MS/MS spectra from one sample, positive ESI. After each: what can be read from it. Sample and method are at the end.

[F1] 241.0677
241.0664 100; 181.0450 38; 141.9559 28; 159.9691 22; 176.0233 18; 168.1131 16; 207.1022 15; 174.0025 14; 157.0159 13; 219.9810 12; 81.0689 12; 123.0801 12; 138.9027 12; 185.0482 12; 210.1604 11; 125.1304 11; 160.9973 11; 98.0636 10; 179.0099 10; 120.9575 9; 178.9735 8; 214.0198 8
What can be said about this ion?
Best ion formula, uncertain: C9H14NaO6+. Some main peaks are unassigned, so the spectrum may be mixed. Retention time: 159 s.

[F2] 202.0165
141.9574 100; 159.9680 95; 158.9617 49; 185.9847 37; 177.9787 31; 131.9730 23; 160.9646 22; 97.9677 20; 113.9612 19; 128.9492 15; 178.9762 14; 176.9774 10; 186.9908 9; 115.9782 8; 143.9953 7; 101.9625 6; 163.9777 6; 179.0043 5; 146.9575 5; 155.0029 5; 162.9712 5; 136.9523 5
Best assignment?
Likely inorganic or metal-containing ion. This scan alone may not settle the call. Retention time: 898 s.

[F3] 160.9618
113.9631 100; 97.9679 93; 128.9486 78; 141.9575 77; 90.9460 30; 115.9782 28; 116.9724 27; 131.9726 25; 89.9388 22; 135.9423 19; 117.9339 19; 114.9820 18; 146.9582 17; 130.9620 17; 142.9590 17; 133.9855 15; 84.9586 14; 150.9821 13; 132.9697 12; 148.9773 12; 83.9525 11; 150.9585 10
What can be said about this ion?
Likely inorganic or metal-containing ion. Retention time: 901 s.

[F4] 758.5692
184.0723 100 [C5H15NO4P+]; 758.5702 38 [C42H81NO8P+ precursor]; 756.5579 7; 185.0757 6; 186.0824 4; 125.0010 3; 755.5377 3; 139.0964 3; 166.0639 2; 559.5171 2; 172.0112 2; 389.2676 2; 448.8192 2; 576.0266 2; 146.9781 2; 325.1266 2
What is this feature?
Tentatively the lipid PC 34:2 (C42H80NO8P, [M+H]+). Retention time: 856 s.

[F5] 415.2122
119.0840 100 [C9H11+]; 135.0808 19 [C9H11O+]; 143.0905 13; 85.0267 11; 258.9426 11; 250.9555 11; 394.1389 11; 137.0000 10; 353.0436 10; 83.0470 10; 327.0115 10; 102.0645 10; 204.9574 10; 390.8778 10; 304.9868 9; 120.0884 9; 205.9351 9; 331.2159 8; 366.4232 8; 187.8915 8; 281.1318 8 [C22H17+]; 366.0818 8
Identity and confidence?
Ion C24H31O6+, likely [M+H]+ of C24H30O6; structure open. Retention time: 352 s.

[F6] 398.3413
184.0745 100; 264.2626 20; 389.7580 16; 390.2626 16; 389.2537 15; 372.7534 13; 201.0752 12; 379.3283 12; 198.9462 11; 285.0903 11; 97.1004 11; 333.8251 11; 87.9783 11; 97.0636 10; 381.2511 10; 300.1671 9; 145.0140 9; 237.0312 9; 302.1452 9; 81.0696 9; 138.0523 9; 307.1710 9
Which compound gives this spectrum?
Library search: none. Ranked ion formulas (unconfirmed): C27H44NO+ 0.09. Fragments with one fitting formula: 97.1004 C7H13+, 81.0696 C6H9+. Retention time: 763 s.

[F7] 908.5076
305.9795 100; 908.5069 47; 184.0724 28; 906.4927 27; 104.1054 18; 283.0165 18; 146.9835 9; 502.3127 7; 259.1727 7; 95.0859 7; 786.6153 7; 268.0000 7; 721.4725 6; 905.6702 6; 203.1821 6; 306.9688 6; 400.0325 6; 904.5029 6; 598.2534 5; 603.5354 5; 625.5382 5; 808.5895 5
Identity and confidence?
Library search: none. No confident formula. Fragments with one fitting formula: 104.1054 C5H14NO+, 95.0859 C7H11+. Often a marker: 104.1054 (choline); isomers are possible. Retention time: 704 s.

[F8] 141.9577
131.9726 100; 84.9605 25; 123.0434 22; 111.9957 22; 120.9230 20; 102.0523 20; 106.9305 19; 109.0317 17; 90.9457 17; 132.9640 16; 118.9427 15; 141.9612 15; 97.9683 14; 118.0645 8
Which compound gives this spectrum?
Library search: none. No confident formula. Neutral losses: CO2 to 97.9683. Retention time: 22 s.

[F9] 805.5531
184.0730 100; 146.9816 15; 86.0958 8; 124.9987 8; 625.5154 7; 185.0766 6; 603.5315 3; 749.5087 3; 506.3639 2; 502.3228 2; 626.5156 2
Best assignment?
Probably PC 38:7, C46H78NO8P, as [M+H]+. What was isolated is the M+1 isotope of that ion. Retention time: 680 s.

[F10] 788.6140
184.0727 100 [C5H15NO4P+]; 788.6156 12 [C44H87NO8P+ precursor]; 185.0741 9; 663.5273 6 [C37H76O7P+]; 785.6575 5; 86.0953 5 [C5H12N+]; 786.5861 5; 124.9987 4 [C2H6O4P+]; 120.0776 4; 184.0356 4; 221.1297 4; 335.0995 4; 784.5907 4; 734.6768 3; 256.1455 3; 451.7757 3; 146.9831 3; 711.3713 2; 310.9545 2; 562.5477 2; 281.0659 2; 355.2529 2
What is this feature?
Ion C44H87NO8P+, likely [M+H]+ of C44H86NO8P; structure open. Class: Glycerophospholipids. Retention time: 486 s.

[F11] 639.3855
331.1859 100 [C18H28NaO4+]; 332.1907 16; 314.2045 14; 165.0856 13; 375.1602 12; 102.0904 11; 119.0876 11; 161.0878 11; 169.1214 11 [C10H17O2+]; 636.4255 10; 595.3818 10; 83.0213 9; 331.1505 9; 295.1465 9 [C23H19+]; 248.1225 8; 291.1945 8 [C18H27O3+]; 585.3312 8; 484.5824 8; 545.2827 8; 177.1630 8 [C13H21+]; 444.0789 8; 177.0845 7
Best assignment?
Best ion formula, uncertain: C36H56NaO8+. Retention time: 414 s.

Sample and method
Mass spectrometer: maXis 4G
Study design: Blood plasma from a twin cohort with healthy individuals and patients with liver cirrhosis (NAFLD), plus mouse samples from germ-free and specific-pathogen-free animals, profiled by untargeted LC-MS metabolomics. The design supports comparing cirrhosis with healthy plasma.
Run details: run type: blank
Study: Nobel twin study blood plasma
